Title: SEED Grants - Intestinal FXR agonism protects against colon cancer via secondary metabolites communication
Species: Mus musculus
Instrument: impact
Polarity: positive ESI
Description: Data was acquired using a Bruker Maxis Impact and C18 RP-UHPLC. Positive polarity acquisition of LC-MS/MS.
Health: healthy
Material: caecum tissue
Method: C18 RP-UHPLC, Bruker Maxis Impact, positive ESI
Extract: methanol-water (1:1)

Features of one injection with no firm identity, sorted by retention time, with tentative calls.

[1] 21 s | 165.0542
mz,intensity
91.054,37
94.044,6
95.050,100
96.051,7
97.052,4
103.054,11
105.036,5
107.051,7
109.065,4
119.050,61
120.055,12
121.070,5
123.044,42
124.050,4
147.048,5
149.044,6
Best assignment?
Composition C9H9O3+; not identified further. This scan alone may not settle the call.

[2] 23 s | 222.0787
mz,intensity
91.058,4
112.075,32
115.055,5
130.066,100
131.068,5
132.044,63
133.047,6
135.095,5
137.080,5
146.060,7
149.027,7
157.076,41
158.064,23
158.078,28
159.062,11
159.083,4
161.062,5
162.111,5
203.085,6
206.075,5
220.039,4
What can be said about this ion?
Precursor loses CH2O2 + H2O to 158.064. Small ions: 157.076 C10H9N2+.

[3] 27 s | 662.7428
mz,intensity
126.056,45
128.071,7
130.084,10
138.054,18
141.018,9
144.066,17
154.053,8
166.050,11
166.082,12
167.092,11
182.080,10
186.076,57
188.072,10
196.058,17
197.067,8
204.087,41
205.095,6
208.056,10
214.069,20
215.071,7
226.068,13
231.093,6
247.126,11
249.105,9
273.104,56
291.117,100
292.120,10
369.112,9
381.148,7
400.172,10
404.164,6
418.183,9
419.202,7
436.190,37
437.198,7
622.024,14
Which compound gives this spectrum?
Small ions: 138.054 C7H8NO2+, 128.071 C6H10NO2+.

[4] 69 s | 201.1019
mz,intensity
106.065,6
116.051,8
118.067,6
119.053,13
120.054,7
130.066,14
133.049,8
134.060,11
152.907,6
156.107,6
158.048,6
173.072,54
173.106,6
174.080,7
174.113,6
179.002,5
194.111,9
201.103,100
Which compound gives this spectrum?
Best ion formula, uncertain: C12H13N2O+.

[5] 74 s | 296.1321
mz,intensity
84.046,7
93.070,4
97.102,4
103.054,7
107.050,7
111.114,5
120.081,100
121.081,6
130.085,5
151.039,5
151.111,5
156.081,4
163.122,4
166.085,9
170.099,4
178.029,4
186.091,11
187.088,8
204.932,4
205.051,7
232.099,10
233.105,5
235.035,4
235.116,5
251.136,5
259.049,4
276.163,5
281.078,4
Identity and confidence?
Best ion formula, uncertain: C14H19N2O5+. What was isolated is the M+1 isotope of that ion. (p = 0.58)

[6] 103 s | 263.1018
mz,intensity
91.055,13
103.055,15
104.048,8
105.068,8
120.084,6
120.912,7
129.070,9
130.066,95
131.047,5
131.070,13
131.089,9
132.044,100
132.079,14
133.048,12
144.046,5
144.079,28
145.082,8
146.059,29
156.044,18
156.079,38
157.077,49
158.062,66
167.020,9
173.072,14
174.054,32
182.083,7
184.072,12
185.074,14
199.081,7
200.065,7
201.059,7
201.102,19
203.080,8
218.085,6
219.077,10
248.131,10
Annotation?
C13H15N2O4+; most likely C13H14N2O4 as [M+H]+. No structure assigned. This scan alone may not settle the call. (p = 0.73).
Candidates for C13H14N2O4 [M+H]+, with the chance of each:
  CC(=O)N1C(C(=O)O)CC2(O)c3ccccc3NC12 24%
  other 76%
Peak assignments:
  91.055 = C7H7+
  103.055 = C8H7+
  129.070 = C10H9+
  130.066 = C9H8N+
  132.044 = C8H6NO+
  146.059 = C9H8NO+
  156.044 = C10H6NO+
  174.054 = C10H8NO2+ (C3H7NO2 lost)
  184.072 = C9H12O4+•
  201.102 = C12H13N2O+ (CH2O3 lost)
  203.080 = C11H11N2O2+ (C2H4O2 lost)
  219.077 = C11H11N2O3+ (C2H4O lost)

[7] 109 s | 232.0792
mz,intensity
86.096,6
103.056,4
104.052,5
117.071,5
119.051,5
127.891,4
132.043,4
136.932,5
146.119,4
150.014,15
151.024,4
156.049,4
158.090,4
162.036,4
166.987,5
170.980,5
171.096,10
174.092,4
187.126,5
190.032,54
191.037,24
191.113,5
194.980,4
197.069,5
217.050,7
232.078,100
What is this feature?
Composition C13H14NOS+; not identified further. This scan alone may not settle the call. (p = 0.97).
Peak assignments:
  132.043 = C8H6NO+
  150.014 = C8H6OS+•
  174.092 = C11H12NO+ (C2H2S lost)
  190.032 = C10H8NOS+ (C3H6 lost)
  232.078 = precursor

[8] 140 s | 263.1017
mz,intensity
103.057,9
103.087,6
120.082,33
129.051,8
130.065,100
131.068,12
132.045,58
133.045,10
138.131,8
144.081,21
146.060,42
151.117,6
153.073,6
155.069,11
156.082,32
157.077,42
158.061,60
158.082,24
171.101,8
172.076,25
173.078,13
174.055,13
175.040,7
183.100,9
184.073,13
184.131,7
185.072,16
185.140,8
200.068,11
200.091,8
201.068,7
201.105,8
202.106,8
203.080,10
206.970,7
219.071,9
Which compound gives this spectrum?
Precursor loses C2H4O2 to 203.080. Small ions: 171.101 C9H15O3+, 130.065 C9H8N+. Often a marker: 130.065 (indole methylene); isomers are possible.

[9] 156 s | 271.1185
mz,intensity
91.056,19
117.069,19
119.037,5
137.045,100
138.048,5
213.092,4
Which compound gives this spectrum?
Best ion formula, uncertain: C14H15N4O2+. (p = 0.54).
Peak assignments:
  117.069 = C9H9+
  137.045 = C5H5N4O+

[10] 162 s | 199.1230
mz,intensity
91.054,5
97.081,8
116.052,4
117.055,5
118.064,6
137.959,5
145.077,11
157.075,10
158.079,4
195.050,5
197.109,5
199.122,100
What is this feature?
Composition C13H15N2+; not identified further. This scan alone may not settle the call.

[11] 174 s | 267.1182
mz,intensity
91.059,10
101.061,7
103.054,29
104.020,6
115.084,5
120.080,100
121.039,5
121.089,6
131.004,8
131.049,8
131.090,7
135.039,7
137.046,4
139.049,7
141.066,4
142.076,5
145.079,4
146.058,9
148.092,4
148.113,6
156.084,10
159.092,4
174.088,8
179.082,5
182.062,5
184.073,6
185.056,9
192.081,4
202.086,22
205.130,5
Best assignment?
Small ions: 103.054 C8H7+. Formula candidates: C9H19N2O7+ (score 0.20, explains 51%).

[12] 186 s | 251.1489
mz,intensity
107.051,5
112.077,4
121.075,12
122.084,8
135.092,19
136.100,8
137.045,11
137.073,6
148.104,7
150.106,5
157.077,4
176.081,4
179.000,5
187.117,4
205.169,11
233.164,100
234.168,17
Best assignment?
Small ions: 135.092 C8H11N2+, 121.075 C7H9N2+.

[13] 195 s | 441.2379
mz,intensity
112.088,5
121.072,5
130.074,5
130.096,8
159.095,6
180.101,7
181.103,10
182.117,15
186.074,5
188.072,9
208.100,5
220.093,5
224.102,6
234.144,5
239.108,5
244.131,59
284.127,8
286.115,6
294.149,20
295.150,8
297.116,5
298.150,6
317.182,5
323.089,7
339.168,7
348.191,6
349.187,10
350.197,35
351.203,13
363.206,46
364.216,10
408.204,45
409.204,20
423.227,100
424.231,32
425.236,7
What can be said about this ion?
C25H33N2O5+; most likely C25H32N2O5 as [M+H]+. No structure assigned. (p = 0.86).
Candidates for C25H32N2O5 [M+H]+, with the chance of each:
  Ifetroban, CCCCCNC(=O)c1coc(C2C3CCC(O3)C2Cc2ccccc2CCC(=O)O)n1 16%
  COc1ccc2c3c1OCC(C)N3C1CC(O)C3(CCOC(C)=O)C=CCN4CCC21C43 5%
  other 79%
Peak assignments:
  180.101 = C10H14NO2+
  182.117 = C10H16NO2+
  284.127 = C17H18NO3+
  294.149 = C19H20NO2+
  350.197 = C19H28NO5+ (C6H5N lost)
  351.203 = C19H29NO5+•
  363.206 = C23H27N2O2+ (C2H6O3 lost)
  408.204 = C24H28N2O4+•
  423.227 = C25H31N2O4+ (H2O lost)

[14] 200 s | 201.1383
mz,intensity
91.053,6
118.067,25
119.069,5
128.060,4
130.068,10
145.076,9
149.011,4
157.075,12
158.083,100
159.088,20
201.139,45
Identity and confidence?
C13H17N2+; most likely C13H16N2 as [M+H]+. No structure assigned. This scan alone may not settle the call. (p = 0.83).
Peak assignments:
  145.076 = C9H9N2+ (C4H8 lost)
  157.075 = C10H9N2+ (C3H8 lost)
  158.083 = C10H10N2+•
  201.139 = precursor

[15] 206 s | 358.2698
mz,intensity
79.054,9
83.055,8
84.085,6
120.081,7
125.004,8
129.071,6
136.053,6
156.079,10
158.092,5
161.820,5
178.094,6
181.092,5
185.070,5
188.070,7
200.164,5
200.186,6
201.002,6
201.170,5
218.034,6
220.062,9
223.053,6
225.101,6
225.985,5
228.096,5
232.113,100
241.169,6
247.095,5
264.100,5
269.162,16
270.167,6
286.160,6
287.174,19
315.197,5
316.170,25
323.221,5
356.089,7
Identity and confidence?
Composition C18H36N3O4+; not identified further. This scan alone may not settle the call. Much of the strong signal is not assigned to this ion.

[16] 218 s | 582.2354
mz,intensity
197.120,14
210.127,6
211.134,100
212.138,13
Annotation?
No annotation.
